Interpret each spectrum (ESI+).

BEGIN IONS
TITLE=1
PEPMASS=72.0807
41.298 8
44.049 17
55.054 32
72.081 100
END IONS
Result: Ion C4H10N+, likely [M+H]+ of C4H9N; structure open. Confidence 0.88. Retention 13.9 min. Collision energy 50.
Structure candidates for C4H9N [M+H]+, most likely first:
- 18% Pyrrolidine, C1CCNC1
- 3% butan-1-imine, CCCC=N
- 79% something else

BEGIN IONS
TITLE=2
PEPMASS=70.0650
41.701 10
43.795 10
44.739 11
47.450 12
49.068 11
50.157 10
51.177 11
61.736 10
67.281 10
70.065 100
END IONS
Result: The ion is C4H8N+. A better scan would help confirm this. Retention 13.9 min. Collision energy 50.

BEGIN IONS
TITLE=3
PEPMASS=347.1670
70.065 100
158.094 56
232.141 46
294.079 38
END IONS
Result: Best ion formula, uncertain: C12H23N6O6+. Confidence 0.85. Retention 13.9 min. Collision energy 50.

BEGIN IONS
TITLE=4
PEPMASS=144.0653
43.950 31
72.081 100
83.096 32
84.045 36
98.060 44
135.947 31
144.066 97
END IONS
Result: Ion C6H10NO3+, likely [M+H]+ of C6H9NO3; structure open. Confidence 0.81. The spectrum may be mixed. Retention 13.9 min. Collision energy 50.
Structure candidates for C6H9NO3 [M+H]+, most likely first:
- 23% Trimethadione, CN1C(=O)OC(C)(C)C1=O
- 77% something else

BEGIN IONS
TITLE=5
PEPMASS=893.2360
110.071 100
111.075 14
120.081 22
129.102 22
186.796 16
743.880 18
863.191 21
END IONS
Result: Unassigned. The spectrum may be mixed. Retention 13.9 min. Collision energy 50.

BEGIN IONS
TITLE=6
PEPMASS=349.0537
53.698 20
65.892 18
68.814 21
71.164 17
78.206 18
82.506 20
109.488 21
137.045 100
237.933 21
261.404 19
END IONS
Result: [M+H]+ of C10H13N4O8P; a weak lead is Inosine-5'-monophosphate, O=c1nc[nH]c2c1ncn2C1OC(COP(=O)(O)O)C(O)C1O or something close to it. Some main peaks are unassigned, so the spectrum may be mixed. Retention 13.9 min. Collision energy 50.

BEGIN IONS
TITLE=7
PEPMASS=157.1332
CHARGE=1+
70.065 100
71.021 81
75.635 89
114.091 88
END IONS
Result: Ion C8H17N2O+, likely [M+H]+ of C8H16N2O; structure open. Confidence 0.91. Retention 13.9 min. Collision energy 50.

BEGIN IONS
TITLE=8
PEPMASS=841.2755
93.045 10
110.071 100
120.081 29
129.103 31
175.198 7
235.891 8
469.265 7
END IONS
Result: No confident match or formula. The spectrum may be mixed. Retention 13.9 min. Collision energy 50.

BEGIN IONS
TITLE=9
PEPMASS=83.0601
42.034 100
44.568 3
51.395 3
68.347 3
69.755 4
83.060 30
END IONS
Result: The ion is C4H7N2+. A better scan would help confirm this. Confidence 0.98. Retention 13.9 min. Collision energy 50.

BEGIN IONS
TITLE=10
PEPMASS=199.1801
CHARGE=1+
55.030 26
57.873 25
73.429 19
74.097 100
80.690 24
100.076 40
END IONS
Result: Ion C11H23N2O+, likely [M+H]+ of C11H22N2O; structure open. Likely class: Organic carbonic acids and derivatives. Confidence 0.87. Retention 13.9 min. Collision energy 50.
Structure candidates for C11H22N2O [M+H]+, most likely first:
- 44% 3-cyclohexyl-1,1-diethylurea, CCN(CC)C(=O)NC1CCCCC1
- 56% something else

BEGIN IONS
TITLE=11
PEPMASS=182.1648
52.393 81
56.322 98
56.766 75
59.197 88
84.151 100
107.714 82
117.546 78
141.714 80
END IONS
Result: Best ion formula, uncertain: C10H20N3+. A better scan would help confirm this. Some main peaks are unassigned, so the spectrum may be mixed. Retention 13.9 min. Collision energy 50.

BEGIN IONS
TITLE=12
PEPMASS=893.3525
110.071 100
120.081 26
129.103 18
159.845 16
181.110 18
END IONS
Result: Unknown. The spectrum may be mixed. Retention 13.9 min. Collision energy 50.

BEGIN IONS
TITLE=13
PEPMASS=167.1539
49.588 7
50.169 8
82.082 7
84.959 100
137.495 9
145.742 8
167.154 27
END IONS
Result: Likely inorganic or metal-containing ion. A better scan would help confirm this. Confidence 0.78. The spectrum may be mixed. Retention 13.9 min. Collision energy 50.

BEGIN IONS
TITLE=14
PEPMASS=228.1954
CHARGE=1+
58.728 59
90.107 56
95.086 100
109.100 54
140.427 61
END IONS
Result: The ion is C13H26NO2+. Some main peaks are unassigned, so the spectrum may be mixed. Retention 13.9 min. Collision energy 50.

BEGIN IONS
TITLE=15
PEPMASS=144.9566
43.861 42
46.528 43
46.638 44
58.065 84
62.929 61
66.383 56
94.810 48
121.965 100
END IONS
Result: Likely inorganic or metal-containing ion. Confidence 0.80. The spectrum may be mixed. Retention 13.9 min. Collision energy 50.

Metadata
Species: Homo sapiens (uninfected)
Mass spectrometer: Thermo Orbitrap Exploris 240
Treatment: vehicle (DMSO)
Material: red blood cells
Health: uninfected
Time: 12 h
Run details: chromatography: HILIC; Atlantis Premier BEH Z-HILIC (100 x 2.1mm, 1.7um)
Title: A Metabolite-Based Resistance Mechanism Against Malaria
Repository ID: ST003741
